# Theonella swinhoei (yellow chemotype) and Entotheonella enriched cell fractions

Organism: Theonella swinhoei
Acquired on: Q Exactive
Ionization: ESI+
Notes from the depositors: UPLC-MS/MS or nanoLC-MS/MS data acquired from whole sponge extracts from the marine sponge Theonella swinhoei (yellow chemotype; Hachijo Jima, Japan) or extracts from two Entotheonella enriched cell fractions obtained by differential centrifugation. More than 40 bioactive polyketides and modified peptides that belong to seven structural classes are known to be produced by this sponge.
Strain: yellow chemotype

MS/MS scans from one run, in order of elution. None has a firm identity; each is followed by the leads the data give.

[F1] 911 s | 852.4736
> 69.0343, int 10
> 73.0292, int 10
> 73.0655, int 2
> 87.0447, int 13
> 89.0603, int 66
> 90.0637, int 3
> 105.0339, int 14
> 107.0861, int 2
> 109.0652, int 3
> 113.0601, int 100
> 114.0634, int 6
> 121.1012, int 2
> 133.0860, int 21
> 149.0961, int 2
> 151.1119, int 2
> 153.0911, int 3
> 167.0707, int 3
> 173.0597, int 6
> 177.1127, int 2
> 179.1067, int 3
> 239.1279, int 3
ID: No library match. No confident formula. By mass alone: 89.0603 C4H9O2+, 87.0447 C4H7O2+, 73.0292 C3H5O2+. Possible markers: 89.0603 (polyethylene glycol unit).

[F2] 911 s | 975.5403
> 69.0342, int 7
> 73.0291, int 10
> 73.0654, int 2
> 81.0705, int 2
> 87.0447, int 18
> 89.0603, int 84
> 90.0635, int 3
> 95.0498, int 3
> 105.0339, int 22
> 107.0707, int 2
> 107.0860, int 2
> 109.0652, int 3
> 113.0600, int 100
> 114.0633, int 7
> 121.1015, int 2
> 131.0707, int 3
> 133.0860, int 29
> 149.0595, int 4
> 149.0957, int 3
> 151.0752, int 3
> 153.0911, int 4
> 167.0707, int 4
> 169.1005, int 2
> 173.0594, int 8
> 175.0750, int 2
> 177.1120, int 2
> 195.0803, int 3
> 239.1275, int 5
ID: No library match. No confident formula. By mass alone: 89.0603 C4H9O2+, 87.0447 C4H7O2+, 73.0291 C3H5O2+. Possible markers: 89.0603 (polyethylene glycol unit).

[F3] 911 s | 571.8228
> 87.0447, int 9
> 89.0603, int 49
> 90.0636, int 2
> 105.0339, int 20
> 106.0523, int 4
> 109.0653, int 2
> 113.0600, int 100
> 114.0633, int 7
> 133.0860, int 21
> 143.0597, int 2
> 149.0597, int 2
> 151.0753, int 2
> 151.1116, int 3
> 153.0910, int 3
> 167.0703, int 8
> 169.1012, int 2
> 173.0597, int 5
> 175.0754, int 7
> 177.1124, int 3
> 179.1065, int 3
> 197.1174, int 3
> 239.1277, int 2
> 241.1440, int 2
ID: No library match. No confident formula. By mass alone: 89.0603 C4H9O2+, 87.0447 C4H7O2+. Possible markers: 89.0603 (polyethylene glycol unit).

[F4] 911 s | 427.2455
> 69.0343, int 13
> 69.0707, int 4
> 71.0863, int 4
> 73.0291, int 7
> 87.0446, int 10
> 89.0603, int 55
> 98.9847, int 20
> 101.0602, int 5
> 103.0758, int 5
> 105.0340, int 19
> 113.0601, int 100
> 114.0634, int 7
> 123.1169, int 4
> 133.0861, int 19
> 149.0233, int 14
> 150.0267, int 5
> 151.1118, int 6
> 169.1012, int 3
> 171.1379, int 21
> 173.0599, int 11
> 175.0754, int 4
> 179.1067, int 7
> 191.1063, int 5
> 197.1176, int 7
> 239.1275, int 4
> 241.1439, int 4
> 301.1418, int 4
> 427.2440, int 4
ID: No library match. Ranked ion formulas (unconfirmed): C21H35N2O7+ 0.09. By mass alone: 89.0603 C4H9O2+, 87.0446 C4H7O2+, 73.0291 C3H5O2+. Possible markers: 89.0603 (polyethylene glycol unit).

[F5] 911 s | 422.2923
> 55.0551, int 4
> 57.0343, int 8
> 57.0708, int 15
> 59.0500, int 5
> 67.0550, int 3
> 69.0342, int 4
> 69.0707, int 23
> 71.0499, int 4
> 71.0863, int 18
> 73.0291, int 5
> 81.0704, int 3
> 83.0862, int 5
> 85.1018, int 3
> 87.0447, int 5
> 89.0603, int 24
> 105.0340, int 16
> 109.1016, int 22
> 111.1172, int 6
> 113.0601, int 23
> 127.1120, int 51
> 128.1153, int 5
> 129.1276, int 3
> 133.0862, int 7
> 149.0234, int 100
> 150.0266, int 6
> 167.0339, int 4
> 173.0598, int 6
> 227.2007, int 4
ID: Ion formula probably C24H40NO5+.
Peaks:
- 167.0339 C8H7O4+
- 127.1120 C8H15O+
- 113.0601 C6H9O2+
- 111.1172 C8H15+
- 109.1016 C8H13+
- 105.0340 C7H5O+
- 87.0447 C4H7O2+
- 83.0862 C6H11+
- 73.0291 C3H5O2+
- 71.0863 C5H11+
- 69.0707 C5H9+
- 69.0342 C4H5O+
- 59.0500 C3H7O+
- 57.0708 C4H9+
- 57.0343 C3H5O+

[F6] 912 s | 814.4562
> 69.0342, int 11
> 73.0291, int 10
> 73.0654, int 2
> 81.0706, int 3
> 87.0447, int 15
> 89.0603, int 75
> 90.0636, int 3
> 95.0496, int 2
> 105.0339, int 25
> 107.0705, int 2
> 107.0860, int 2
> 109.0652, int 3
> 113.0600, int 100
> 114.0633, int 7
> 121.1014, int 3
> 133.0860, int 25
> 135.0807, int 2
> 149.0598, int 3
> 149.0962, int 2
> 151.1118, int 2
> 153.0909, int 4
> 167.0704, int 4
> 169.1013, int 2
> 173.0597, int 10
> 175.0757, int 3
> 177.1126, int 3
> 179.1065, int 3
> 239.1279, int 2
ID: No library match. No confident formula. By mass alone: 89.0603 C4H9O2+, 87.0447 C4H7O2+, 73.0291 C3H5O2+. Possible markers: 89.0603 (polyethylene glycol unit).

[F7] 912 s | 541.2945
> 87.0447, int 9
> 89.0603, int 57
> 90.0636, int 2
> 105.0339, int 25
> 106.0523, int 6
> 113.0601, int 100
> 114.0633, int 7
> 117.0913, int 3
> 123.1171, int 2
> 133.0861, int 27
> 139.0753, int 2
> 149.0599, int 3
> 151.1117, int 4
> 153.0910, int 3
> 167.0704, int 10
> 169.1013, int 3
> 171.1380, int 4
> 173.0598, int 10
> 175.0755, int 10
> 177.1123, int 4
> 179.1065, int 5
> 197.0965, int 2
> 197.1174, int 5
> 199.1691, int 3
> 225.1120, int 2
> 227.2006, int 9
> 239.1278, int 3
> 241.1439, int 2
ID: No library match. No confident formula. By mass alone: 89.0603 C4H9O2+, 87.0447 C4H7O2+. Possible markers: 89.0603 (polyethylene glycol unit).

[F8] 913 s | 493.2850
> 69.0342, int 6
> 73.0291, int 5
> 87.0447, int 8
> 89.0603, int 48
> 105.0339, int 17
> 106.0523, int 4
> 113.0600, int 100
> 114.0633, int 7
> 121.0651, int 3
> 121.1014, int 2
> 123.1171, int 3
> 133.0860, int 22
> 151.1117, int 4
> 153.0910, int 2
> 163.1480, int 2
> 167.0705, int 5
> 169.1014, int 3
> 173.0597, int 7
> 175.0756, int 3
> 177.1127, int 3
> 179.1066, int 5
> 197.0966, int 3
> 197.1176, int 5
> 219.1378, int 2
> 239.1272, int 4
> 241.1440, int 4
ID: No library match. No confident formula. By mass alone: 89.0603 C4H9O2+, 87.0447 C4H7O2+, 73.0291 C3H5O2+. Possible markers: 89.0603 (polyethylene glycol unit).
